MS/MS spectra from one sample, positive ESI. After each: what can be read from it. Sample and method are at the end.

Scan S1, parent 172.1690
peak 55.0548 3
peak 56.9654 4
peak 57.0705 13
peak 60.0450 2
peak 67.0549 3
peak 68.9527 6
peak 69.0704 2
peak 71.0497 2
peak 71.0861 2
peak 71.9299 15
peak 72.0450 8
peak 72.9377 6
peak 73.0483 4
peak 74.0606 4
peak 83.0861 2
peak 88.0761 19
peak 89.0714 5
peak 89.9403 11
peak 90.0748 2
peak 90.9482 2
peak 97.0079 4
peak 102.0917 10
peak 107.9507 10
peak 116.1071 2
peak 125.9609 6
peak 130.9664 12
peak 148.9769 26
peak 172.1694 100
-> Likely formula C10H21NO ([M+H]+, ion C10H22NO+). tR 12.0 min.

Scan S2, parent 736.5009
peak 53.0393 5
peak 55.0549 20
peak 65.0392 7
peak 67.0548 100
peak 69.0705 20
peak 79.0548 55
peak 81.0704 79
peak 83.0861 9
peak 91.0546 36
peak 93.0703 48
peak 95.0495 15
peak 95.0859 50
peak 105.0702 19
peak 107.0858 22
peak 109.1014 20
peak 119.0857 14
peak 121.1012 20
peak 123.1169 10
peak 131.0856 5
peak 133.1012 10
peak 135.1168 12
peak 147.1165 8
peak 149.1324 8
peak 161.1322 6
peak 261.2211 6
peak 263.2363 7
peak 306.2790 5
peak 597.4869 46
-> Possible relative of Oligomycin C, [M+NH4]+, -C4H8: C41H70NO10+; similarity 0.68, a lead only. Formula candidates: C41H70NO10+ (100% of fragment height). Small ions: 149.1324 C11H17+, 147.1165 C11H15+, 135.1168 C10H15+, 133.1012 C10H13+, 123.1169 C9H15+, 121.1012 C9H13+, 119.0857 C9H11+, 109.1014 C8H13+, 107.0858 C8H11+, 105.0702 C8H9+, 95.0859 C7H11+, 95.0495 C6H7O+, 93.0703 C7H9+, 91.0546 C7H7+, 83.0861 C6H11+, 81.0704 C6H9+, 79.0548 C6H7+, 69.0705 C5H9+, 67.0548 C5H7+, 65.0392 C5H5+, 55.0549 C4H7+, 53.0393 C4H5+. Possible markers: 91.0546 (benzyl or tropylium). tR 12.1 min.

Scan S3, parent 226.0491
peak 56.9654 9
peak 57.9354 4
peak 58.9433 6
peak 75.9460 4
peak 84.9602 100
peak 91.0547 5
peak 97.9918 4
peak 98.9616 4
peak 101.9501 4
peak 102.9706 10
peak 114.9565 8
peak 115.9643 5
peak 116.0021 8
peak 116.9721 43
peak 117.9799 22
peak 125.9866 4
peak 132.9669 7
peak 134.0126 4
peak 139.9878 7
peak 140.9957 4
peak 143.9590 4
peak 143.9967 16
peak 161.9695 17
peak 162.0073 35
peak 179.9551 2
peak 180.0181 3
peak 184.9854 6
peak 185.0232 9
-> Reads as inorganic or metal-containing ion. Estimated probability 0.80. tR 12.3 min.

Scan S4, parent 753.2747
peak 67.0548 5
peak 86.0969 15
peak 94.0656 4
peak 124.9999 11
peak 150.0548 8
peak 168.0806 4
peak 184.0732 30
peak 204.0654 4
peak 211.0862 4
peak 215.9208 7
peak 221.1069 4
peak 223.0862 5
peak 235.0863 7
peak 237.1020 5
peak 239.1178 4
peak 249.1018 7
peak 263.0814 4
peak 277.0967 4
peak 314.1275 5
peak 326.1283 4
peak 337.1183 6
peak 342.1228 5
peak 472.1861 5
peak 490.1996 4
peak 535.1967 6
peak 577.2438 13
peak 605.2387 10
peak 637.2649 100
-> Mass differences fit C6H8O6 to 577.2438. Small ions: 86.0969 C5H12N+, 67.0548 C5H7+. tR 12.5 min.

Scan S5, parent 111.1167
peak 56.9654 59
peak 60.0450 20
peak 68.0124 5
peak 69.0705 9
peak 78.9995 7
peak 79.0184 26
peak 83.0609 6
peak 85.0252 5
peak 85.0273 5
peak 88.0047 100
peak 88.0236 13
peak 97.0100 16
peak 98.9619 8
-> Ion formula probably C8H15+. The call may need more than this one scan. Much of the strong signal is not assigned to this ion. tR 12.6 min.

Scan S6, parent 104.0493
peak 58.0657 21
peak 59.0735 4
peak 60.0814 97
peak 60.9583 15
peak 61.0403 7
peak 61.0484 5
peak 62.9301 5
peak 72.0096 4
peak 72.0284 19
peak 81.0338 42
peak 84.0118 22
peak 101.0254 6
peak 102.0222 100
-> Unassigned. tR 12.7 min.

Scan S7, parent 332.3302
peak 56.9654 3
peak 58.0658 5 <C3H8N+>
peak 79.0547 3
peak 91.0547 29 <C7H7+>
peak 104.0624 4
peak 117.0701 10 <C9H9+>
peak 119.0857 100 <C9H11+>
peak 212.2369 9 <C14H30N+ loss of C9H12>
peak 309.1729 2
peak 332.3307 15 <C23H42N+ (precursor)>
-> Ion formula probably C23H42N+. Estimated probability 0.79. tR 12.9 min.
Chance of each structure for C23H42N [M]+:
  dodecyl-[(4-ethylphenyl)methyl]-dimethylazanium, CCCCCCCCCCCC[N+](C)(C)Cc1ccc(CC)cc1 (0.27)
  Benzyl-dimethyl-tetradecylammonium, CCCCCCCCCCCCCC[N+](C)(C)Cc1ccccc1 (0.08)
  dodecyl-dimethyl-(1-phenylpropan-2-yl)azanium, CCCCCCCCCCCC[N+](C)(C)C(C)Cc1ccccc1 (0.06)
  something else (0.59)

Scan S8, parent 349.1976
peak 67.0312 4
peak 67.0548 8 <C5H7+>
peak 69.0705 6 <C5H9+>
peak 75.9134 3
peak 79.0548 10 <C6H7+>
peak 81.0704 17 <C6H9+>
peak 84.0551 4
peak 91.0547 8 <C7H7+>
peak 93.0703 9 <C7H9+>
peak 95.0497 4 <C6H7O+>
peak 95.0858 4 <C7H11+>
peak 97.0651 6 <C6H9O+>
peak 105.0702 7 <C8H9+>
peak 107.0858 7 <C8H11+>
peak 109.0653 3 <C7H9O+>
peak 119.0857 6 <C9H11+>
peak 131.0855 4 <C10H11+>
peak 133.1015 5 <C10H13+>
peak 147.1164 4 <C11H15+>
peak 173.1323 4 <C13H17+ loss of C5H13NaO5>
peak 219.1670 4
peak 219.1737 9
peak 257.1905 4 <C18H25O+ loss of H5NaO4>
peak 272.3046 4
peak 275.2004 8 <C18H27O2+ loss of H3NaO3>
peak 349.1978 100 <C18H30NaO5+ (precursor)>
-> Ion formula probably C18H30NaO5+. Estimated probability 0.54. tR 13.0 min.

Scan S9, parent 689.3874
peak 53.0393 15 <C4H5+>
peak 55.0548 20 <C4H7+>
peak 57.0341 16 <C3H5O+>
peak 67.0548 50 <C5H7+>
peak 69.0341 23 <C4H5O+>
peak 79.0547 58 <C6H7+>
peak 81.0340 43 <C5H5O+>
peak 81.0705 48 <C6H9+>
peak 83.0497 16 <C5H7O+>
peak 91.0546 100 <C7H7+>
peak 93.0704 37 <C7H9+>
peak 95.0496 18 <C6H7O+>
peak 105.0701 55 <C8H9+>
peak 107.0494 15 <C7H7O+>
peak 107.0858 17 <C8H11+>
peak 117.0699 22 <C9H9+>
peak 119.0858 27 <C9H11+>
peak 121.0650 15 <C8H9O+>
peak 128.0620 17 <C10H8+•>
peak 129.0700 19 <C10H9+>
peak 131.0855 21 <C10H11+>
peak 133.0647 16 <C9H9O+>
peak 133.1010 34 <C10H13+>
peak 135.0803 16 <C9H11O+>
peak 143.0854 16 <C11H11+>
peak 161.0958 17 <C11H13O+>
peak 275.2003 87 <C18H27O2+>
peak 349.2369 23 <C21H33O4+>
-> Ion formula probably C38H57O11+. Estimated probability 0.71. tR 13.0 min.

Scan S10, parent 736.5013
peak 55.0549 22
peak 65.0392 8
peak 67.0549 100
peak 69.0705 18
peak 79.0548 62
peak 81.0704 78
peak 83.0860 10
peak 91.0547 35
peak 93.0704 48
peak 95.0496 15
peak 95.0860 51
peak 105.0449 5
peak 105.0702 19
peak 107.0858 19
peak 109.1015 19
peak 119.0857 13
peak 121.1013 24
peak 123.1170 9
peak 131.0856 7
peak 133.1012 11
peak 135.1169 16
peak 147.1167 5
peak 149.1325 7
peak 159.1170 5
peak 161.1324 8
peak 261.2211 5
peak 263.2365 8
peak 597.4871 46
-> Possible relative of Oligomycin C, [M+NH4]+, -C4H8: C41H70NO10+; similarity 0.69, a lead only. Small ions: 161.1324 C12H17+, 149.1325 C11H17+, 147.1167 C11H15+, 135.1169 C10H15+, 133.1012 C10H13+, 131.0856 C10H11+, 123.1170 C9H15+, 121.1013 C9H13+, 119.0857 C9H11+, 109.1015 C8H13+, 107.0858 C8H11+, 105.0702 C8H9+, 95.0860 C7H11+, 95.0496 C6H7O+, 93.0704 C7H9+, 91.0547 C7H7+, 83.0860 C6H11+, 81.0704 C6H9+, 79.0548 C6H7+, 69.0705 C5H9+, 67.0549 C5H7+, 65.0392 C5H5+, 55.0549 C4H7+. Possible markers: 91.0547 (benzyl or tropylium). tR 13.1 min.

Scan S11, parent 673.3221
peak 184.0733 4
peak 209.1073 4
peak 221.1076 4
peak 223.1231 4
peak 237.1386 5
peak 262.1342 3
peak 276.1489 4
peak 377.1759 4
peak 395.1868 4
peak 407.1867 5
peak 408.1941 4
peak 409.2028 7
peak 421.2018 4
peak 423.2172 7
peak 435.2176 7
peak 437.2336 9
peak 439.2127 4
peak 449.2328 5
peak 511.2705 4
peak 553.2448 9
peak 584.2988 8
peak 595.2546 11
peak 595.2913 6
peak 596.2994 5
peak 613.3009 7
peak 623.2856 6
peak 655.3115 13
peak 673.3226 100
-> Mass differences fit C6H10O5 to 511.2705. tR 13.5 min.

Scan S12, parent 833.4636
peak 61.0291 7 <C2H5O2+>
peak 67.0548 10 <C5H7+>
peak 69.0342 7 <C4H5O+>
peak 69.0705 4 <C5H9+>
peak 73.0289 4 <C3H5O2+>
peak 79.0548 9 <C6H7+>
peak 81.0340 2
peak 81.0704 13 <C6H9+>
peak 85.0289 5 <C4H5O2+>
peak 91.0547 6 <C7H7+>
peak 93.0704 5 <C7H9+>
peak 95.0495 2
peak 95.0860 7 <C7H11+>
peak 97.0289 7 <C5H5O2+>
peak 101.0236 3
peak 105.0702 4 <C8H9+>
peak 109.1014 2
peak 119.0857 3 <C9H11+>
peak 184.0732 3
peak 243.0841 2
peak 305.1722 3 <C16H26NaO4+>
peak 317.1785 3
peak 333.2035 5 <C18H30NaO4+>
peak 523.2513 65 <C25H40NaO10+>
peak 551.2824 32 <C27H44NaO10+>
peak 705.3811 4 <C36H58NaO12+ loss of C7H12O2>
peak 763.3877 2
peak 833.4654 100 <C43H70NaO14+ (precursor)>
-> Ion formula probably C43H70NaO14+. This ion alone may not settle the call. Estimated probability 0.67. tR 13.5 min.

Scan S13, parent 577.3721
peak 55.0549 31 <C4H7+>
peak 67.0548 60 <C5H7+>
peak 69.0704 17 <C5H9+>
peak 71.0498 12 <C4H7O+>
peak 79.0547 56 <C6H7+>
peak 81.0341 9 <C5H5O+>
peak 81.0704 89 <C6H9+>
peak 83.0495 12 <C5H7O+>
peak 83.0860 18 <C6H11+>
peak 91.0546 100 <C7H7+>
peak 93.0702 27 <C7H9+>
peak 95.0496 15 <C6H7O+>
peak 95.0859 33 <C7H11+>
peak 105.0702 33 <C8H9+>
peak 107.0493 15 <C7H7O+>
peak 107.0858 17 <C8H11+>
peak 109.0650 25 <C7H9O+>
peak 117.0700 9 <C9H9+>
peak 119.0857 25 <C9H11+>
peak 131.0856 15 <C10H11+>
peak 133.1011 24 <C10H13+>
peak 135.1167 8 <C10H15+>
peak 145.1010 11 <C11H13+>
peak 147.1170 9 <C11H15+>
peak 149.0961 11 <C10H13O+>
peak 163.1114 11 <C11H15O+>
peak 253.1430 15
peak 275.2000 22
-> Ion formula probably C33H53O8+. This ion alone may not settle the call. Estimated probability 0.68. tR 13.8 min.

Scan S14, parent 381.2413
peak 55.0549 39 <C4H7+>
peak 61.0290 20 <C2H5O2+>
peak 67.0548 51 <C5H7+>
peak 69.0340 20 <C4H5O+>
peak 71.0497 20 <C4H7O+>
peak 79.0548 51 <C6H7+>
peak 81.0703 56 <C6H9+>
peak 83.0860 32 <C6H11+>
peak 91.0546 100 <C7H7+>
peak 93.0702 33 <C7H9+>
peak 95.0495 58 <C6H7O+>
peak 95.0859 34 <C7H11+>
peak 97.0651 26 <C6H9O+>
peak 105.0701 62 <C8H9+>
peak 107.0858 24 <C8H11+>
peak 117.0700 34 <C9H9+>
peak 119.0857 30 <C9H11+>
peak 121.1012 18 <C9H13+>
peak 129.0699 32 <C10H9+>
peak 133.1012 23 <C10H13+>
peak 143.0853 32 <C11H11+>
peak 145.1012 31 <C11H13+>
peak 157.1011 20 <C12H13+>
peak 159.0802 21 <C11H11O+>
peak 171.1168 20 <C13H15+>
peak 213.1273 20 <C15H17O+ loss of C10H16O2>
peak 347.2061 68
peak 365.2170 42
-> Ion formula probably C25H33O3+. Estimated probability 0.78. tR 13.8 min.

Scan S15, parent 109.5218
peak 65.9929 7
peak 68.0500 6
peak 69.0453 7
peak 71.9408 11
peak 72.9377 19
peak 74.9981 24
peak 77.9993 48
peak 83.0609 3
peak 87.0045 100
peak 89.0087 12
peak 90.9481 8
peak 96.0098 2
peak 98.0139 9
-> Unassigned. tR 14.2 min.

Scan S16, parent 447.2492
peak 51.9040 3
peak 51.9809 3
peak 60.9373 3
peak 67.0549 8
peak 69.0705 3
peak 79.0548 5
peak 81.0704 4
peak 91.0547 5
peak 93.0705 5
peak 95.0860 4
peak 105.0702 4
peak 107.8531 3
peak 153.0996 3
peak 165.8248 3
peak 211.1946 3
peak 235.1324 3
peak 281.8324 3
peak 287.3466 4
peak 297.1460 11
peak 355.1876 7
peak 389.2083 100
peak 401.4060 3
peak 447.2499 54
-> Small ions: 91.0547 C7H7+, 67.0549 C5H7+. tR 14.2 min.

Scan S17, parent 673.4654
peak 55.0549 16 <C4H7+>
peak 67.0548 56 <C5H7+>
peak 69.0705 18 <C5H9+>
peak 71.0497 18 <C4H7O+>
peak 79.0547 62 <C6H7+>
peak 81.0704 100 <C6H9+>
peak 83.0860 8 <C6H11+>
peak 91.0546 47 <C7H7+>
peak 93.0702 24 <C7H9+>
peak 95.0496 19 <C6H7O+>
peak 95.0858 22 <C7H11+>
peak 105.0701 35 <C8H9+>
peak 107.0494 10 <C7H7O+>
peak 107.0857 14 <C8H11+>
peak 109.0650 16 <C7H9O+>
peak 109.1015 10 <C8H13+>
peak 117.0700 12 <C9H9+>
peak 119.0857 22 <C9H11+>
peak 121.1014 13 <C9H13+>
peak 123.0806 8 <C8H11O+>
peak 131.0854 13 <C10H11+>
peak 133.1011 12 <C10H13+>
peak 145.1009 10 <C11H13+>
peak 147.1167 16 <C11H15+>
peak 149.0960 7 <C10H13O+>
peak 159.1167 7 <C12H15+>
peak 165.1272 8 <C11H17O+>
peak 275.2003 22 <C18H27O2+>
-> Ion formula probably C40H65O8+. Estimated probability 0.78. tR 14.2 min.

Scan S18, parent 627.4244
peak 55.0549 10 <C4H7+>
peak 67.0549 27 <C5H7+>
peak 69.0705 8 <C5H9+>
peak 71.0497 34 <C4H7O+>
peak 79.0548 57 <C6H7+>
peak 81.0340 6 <C5H5O+>
peak 81.0704 100 <C6H9+>
peak 83.0861 6 <C6H11+>
peak 91.0546 32 <C7H7+>
peak 93.0702 17 <C7H9+>
peak 95.0496 13 <C6H7O+>
peak 95.0860 12 <C7H11+>
peak 105.0701 15 <C8H9+>
peak 107.0858 10 <C8H11+>
peak 109.0651 26 <C7H9O+>
peak 113.0963 6 <C7H13O+>
peak 117.0700 7 <C9H9+>
peak 119.0857 14 <C9H11+>
peak 121.1014 9 <C9H13+>
peak 123.0806 5 <C8H11O+>
peak 131.0855 8 <C10H11+>
peak 133.1012 11 <C10H13+>
peak 135.0806 5 <C9H11O+>
peak 145.1010 8 <C11H13+>
peak 147.1167 6 <C11H15+>
peak 149.0960 7 <C10H13O+>
peak 149.1323 7 <C11H17+>
peak 275.2003 18 <C18H27O2+>
-> Ion formula probably C38H59O7+. This ion alone may not settle the call. Estimated probability 0.88. tR 14.6 min.

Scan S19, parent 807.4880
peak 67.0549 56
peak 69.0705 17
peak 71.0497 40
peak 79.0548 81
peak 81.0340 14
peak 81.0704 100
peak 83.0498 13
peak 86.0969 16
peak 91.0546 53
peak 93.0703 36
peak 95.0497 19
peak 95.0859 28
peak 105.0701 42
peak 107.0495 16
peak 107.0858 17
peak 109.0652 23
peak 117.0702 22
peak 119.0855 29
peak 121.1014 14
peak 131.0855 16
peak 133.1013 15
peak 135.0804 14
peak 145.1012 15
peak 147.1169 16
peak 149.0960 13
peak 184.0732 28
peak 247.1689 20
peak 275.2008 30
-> Small ions: 147.1169 C11H15+, 145.1012 C11H13+, 133.1013 C10H13+, 131.0855 C10H11+, 121.1014 C9H13+, 119.0855 C9H11+, 117.0702 C9H9+, 109.0652 C7H9O+, 107.0858 C8H11+, 107.0495 C7H7O+, 105.0701 C8H9+, 95.0859 C7H11+, 95.0497 C6H7O+, 93.0703 C7H9+, 91.0546 C7H7+, 86.0969 C5H12N+, 83.0498 C5H7O+, 81.0704 C6H9+, 81.0340 C5H5O+, 79.0548 C6H7+, 71.0497 C4H7O+, 69.0705 C5H9+, 67.0549 C5H7+. Possible markers: 91.0546 (benzyl or tropylium). tR 14.6 min.

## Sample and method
Organism: Arabidopsis thaliana
Acquired on: Q Exactive
Study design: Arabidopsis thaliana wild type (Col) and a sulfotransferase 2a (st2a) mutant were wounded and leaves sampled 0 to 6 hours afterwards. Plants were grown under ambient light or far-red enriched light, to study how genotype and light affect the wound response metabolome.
Material: leaves
Setting: far-red enriched light
Extract: methanol-water (1:1)
Treatment: wounding
Method: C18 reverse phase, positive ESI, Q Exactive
Time: 0 h after wounding
Genotype: wild type (Col)
Data set: Athaliana WT mutant 0-6h positive mode
